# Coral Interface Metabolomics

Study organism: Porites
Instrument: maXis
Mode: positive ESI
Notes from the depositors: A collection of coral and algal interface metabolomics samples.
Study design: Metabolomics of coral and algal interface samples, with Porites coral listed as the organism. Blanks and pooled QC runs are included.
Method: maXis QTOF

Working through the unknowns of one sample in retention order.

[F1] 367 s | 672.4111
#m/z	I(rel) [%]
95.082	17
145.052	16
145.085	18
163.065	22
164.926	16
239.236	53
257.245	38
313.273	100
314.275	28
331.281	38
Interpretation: No annotation.

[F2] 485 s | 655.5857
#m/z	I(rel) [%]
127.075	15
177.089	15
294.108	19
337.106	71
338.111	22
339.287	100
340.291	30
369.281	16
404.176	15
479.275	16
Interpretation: Tentative composition C38H80NaO6+. A better scan would help confirm this. Some main peaks are unassigned, so the spectrum may be mixed.

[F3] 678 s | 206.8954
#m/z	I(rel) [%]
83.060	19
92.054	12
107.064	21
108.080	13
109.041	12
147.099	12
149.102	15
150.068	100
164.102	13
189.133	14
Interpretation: Tentative composition C5HBrKN2+. Some main peaks are unassigned, so the spectrum may be mixed.
